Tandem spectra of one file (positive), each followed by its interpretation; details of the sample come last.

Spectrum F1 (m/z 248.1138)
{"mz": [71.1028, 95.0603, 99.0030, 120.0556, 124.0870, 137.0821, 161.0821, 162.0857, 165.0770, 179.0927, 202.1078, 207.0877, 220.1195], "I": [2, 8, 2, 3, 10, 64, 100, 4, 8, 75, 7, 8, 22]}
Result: Tentative composition C11H14N5O2+. It comes off at 5.7 min.
Peaks:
220.1195 C10H14N5O+ (CO lost)
207.0877 C9H11N4O2+ (C2H3N lost)
202.1078 C10H12N5+ (CH2O2 lost)
179.0927 C8H11N4O+ (C3H3NO lost)
165.0770 C7H9N4O+ (C4H5NO lost)
161.0821 C8H9N4+ (C3H5NO2 lost)
137.0821 C6H9N4+
124.0870 C6H10N3+
95.0603 C5H7N2+

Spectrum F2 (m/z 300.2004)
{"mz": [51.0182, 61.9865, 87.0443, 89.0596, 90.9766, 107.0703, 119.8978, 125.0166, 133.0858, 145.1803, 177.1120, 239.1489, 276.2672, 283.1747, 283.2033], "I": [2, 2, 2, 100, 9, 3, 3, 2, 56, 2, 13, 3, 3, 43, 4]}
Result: Tentatively Hexaethylene glycol, OCCOCCOCCOCCOCCOCCO (C12H26O7, [M+NH4]+). Likely class: Organooxygen compounds. It comes off at 5.7 min.
Peaks:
283.1747 C12H27O7+ (NH3 lost)
133.0858 C6H13O3+
89.0596 C4H9O2+
Ranked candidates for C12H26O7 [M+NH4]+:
Hexaethylene glycol, OCCOCCOCCOCCOCCOCCO (0.55)
other (0.45)

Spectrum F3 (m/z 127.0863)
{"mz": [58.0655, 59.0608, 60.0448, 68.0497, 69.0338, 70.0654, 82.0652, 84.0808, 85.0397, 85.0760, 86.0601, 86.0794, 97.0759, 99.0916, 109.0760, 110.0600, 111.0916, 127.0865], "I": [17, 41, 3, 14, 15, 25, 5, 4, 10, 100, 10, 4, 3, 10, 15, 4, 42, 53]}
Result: Ion C6H11N2O+, likely [M+H]+ of C6H10N2O; structure open. It comes off at 5.8 min.
Peaks:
127.0865 C6H11N2O+ precursor
110.0600 C6H8NO+ (NH3 lost)
109.0760 C6H9N2+ (H2O lost)
99.0916 C5H11N2+ (CO lost)
86.0601 C4H8NO+ (C2H3N lost)
85.0760 C4H9N2+ (C2H2O lost)
85.0397 C3H5N2O+ (C3H6 lost)
82.0652 C5H8N+ (CH3NO lost)
70.0654 C4H8N+ (C2H3NO lost)
69.0338 C4H5O+ (C2H6N2 lost)
68.0497 C4H6N+ (C2H5NO lost)
59.0608 C2H7N2+ (C4H4O lost)
58.0655 C3H8N+ (C3H3NO lost)

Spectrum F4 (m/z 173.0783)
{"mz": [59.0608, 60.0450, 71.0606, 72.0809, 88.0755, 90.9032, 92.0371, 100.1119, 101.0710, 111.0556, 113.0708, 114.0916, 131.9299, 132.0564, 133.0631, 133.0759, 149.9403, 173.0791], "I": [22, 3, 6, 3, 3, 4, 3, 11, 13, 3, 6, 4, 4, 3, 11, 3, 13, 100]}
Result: Formula: undetermined. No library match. It comes off at 5.8 min.

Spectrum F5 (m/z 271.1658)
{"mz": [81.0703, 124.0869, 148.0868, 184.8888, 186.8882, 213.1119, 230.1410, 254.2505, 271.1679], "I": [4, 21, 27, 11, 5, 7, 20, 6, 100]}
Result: Tentative composition C14H19N6+. This ion alone may not settle the call. It comes off at 5.9 min.
Peaks:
271.1679 C14H19N6+ precursor
230.1410 C12H16N5+ (C2H3N lost)
213.1119 C12H13N4+ (C2H6N2 lost)
148.0868 C8H10N3+
124.0869 C6H10N3+
81.0703 C6H9+

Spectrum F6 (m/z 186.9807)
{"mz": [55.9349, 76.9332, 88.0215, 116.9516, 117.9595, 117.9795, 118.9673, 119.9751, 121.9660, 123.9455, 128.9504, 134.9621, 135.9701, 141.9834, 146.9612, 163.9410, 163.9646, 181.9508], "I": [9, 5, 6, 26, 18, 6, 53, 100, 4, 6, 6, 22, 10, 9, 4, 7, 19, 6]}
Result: Likely inorganic or metal-containing ion. It comes off at 5.9 min.

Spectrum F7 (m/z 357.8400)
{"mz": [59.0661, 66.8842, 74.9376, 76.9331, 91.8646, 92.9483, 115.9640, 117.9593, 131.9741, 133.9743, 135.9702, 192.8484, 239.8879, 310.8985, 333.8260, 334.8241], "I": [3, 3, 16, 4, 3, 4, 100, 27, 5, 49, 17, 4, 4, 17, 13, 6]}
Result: Likely inorganic or metal-containing ion. It comes off at 5.9 min.

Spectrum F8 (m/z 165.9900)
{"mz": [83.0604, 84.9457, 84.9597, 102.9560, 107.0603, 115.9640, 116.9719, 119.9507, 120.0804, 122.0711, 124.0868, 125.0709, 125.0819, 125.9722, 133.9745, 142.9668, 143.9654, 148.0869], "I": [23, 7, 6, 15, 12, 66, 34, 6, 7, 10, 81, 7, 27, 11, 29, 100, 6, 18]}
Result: Likely inorganic or metal-containing ion. This scan alone may not settle the call. It comes off at 6.0 min.

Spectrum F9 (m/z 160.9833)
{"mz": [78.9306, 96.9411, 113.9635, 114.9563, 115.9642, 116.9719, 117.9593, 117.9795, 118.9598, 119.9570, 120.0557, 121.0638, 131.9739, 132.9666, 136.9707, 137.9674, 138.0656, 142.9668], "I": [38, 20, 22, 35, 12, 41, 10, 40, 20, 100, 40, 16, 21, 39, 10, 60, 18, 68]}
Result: Likely inorganic or metal-containing ion. It comes off at 6.0 min.

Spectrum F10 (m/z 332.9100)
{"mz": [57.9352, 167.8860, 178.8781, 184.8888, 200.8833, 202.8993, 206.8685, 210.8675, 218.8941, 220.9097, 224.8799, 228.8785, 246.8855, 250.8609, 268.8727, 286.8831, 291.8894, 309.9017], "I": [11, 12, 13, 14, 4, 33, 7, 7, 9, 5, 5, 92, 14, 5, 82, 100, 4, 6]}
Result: Likely inorganic or metal-containing ion. It comes off at 6.0 min.

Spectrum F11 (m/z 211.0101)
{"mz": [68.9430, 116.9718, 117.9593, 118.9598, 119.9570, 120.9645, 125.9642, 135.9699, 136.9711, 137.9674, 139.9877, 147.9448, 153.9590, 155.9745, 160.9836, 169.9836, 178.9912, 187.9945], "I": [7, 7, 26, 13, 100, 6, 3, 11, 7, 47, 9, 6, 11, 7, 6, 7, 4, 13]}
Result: Likely inorganic or metal-containing ion. It comes off at 6.0 min.

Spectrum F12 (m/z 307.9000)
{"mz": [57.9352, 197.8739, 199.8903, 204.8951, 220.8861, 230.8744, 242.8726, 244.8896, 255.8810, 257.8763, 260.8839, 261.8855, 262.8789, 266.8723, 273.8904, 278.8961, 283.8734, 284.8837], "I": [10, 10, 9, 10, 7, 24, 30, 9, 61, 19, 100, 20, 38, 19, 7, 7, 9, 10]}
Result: Likely inorganic or metal-containing ion. It comes off at 6.0 min.

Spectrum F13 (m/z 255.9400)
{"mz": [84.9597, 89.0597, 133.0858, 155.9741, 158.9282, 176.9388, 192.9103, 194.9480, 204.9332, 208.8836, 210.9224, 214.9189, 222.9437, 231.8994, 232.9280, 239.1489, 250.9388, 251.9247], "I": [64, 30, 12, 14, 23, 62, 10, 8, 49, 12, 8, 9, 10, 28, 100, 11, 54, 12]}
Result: Likely inorganic or metal-containing ion. It comes off at 6.2 min.

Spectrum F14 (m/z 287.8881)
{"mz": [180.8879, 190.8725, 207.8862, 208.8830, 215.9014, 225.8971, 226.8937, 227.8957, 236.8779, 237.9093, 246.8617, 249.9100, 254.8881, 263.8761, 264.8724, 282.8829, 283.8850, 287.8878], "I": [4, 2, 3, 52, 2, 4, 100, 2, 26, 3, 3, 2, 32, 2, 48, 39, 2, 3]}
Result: Likely inorganic or metal-containing ion. It comes off at 6.3 min.

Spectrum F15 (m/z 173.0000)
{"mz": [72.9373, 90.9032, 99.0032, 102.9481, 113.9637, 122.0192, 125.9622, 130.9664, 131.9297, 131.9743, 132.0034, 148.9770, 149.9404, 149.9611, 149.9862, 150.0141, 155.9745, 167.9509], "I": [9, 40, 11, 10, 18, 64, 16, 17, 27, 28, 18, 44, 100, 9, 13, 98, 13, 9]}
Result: Likely inorganic or metal-containing ion. It comes off at 6.3 min.

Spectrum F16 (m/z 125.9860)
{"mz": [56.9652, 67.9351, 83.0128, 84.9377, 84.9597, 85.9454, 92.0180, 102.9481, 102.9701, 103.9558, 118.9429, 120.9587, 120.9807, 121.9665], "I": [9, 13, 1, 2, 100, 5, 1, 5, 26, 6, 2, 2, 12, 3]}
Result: Probably not a sample metabolite as such: calcium adduct ion, CaC3H4NO2+. It comes off at 6.3 min.

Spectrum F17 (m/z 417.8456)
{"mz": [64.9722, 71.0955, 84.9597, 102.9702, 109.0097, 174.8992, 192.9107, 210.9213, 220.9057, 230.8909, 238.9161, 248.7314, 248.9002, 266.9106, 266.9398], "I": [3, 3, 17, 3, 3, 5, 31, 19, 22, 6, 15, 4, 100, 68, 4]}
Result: Likely inorganic or metal-containing ion. It comes off at 6.5 min.

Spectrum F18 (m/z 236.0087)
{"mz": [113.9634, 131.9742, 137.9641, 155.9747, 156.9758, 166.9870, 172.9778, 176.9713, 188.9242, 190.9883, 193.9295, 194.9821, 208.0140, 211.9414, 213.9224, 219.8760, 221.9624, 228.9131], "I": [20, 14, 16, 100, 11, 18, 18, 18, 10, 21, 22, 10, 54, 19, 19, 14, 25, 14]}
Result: Likely inorganic or metal-containing ion. It comes off at 6.5 min.

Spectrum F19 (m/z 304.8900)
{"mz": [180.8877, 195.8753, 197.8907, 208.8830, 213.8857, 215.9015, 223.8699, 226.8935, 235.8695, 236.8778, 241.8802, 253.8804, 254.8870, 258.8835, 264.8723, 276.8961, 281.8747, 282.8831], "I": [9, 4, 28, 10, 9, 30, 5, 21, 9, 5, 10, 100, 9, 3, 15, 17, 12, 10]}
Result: Likely inorganic or metal-containing ion. It comes off at 6.6 min.

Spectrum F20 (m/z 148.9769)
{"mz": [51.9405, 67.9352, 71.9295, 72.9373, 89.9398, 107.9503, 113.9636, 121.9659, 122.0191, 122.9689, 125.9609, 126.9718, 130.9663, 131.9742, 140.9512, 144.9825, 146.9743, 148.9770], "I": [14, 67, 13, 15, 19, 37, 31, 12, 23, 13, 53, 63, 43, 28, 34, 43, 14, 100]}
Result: Likely inorganic or metal-containing ion. It comes off at 6.6 min.

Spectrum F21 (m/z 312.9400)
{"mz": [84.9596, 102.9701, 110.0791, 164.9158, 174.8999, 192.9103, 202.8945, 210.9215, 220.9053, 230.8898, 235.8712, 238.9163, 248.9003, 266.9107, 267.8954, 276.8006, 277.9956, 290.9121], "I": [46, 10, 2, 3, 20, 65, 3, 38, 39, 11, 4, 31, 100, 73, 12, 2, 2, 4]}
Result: Likely inorganic or metal-containing ion. It comes off at 6.6 min.

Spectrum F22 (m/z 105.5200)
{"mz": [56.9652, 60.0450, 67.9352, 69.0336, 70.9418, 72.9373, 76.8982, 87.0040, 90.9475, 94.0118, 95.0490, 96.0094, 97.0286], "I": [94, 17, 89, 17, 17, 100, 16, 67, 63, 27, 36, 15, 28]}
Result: Formula: undetermined. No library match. It comes off at 6.9 min.

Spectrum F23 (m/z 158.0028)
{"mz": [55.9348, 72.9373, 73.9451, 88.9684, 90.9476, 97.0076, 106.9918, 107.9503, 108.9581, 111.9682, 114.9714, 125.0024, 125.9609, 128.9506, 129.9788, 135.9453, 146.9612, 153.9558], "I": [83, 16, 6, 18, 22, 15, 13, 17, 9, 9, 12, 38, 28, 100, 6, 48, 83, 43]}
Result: Likely inorganic or metal-containing ion. It comes off at 7.0 min.

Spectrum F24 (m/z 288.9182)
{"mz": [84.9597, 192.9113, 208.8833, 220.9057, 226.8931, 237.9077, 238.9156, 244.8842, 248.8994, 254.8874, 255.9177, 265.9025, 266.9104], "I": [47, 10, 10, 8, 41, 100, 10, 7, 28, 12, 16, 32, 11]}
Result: Likely inorganic or metal-containing ion. It comes off at 7.0 min.

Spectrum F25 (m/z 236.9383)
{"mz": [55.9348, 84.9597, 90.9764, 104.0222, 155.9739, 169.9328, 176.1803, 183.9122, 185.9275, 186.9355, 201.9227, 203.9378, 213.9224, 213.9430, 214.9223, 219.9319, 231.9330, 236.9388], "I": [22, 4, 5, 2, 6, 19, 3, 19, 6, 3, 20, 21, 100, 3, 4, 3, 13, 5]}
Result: Likely inorganic or metal-containing ion. It comes off at 7.4 min.

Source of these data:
Instrument: Q Exactive
Study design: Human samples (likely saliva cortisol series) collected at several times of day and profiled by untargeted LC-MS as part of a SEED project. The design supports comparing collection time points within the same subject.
This injection: method: C18 reversed-phase, positive mode, Q Exactive; run type: blank
Title: SEED - - part 1 Jan 2018
Keywords: SEED, Human
MassIVE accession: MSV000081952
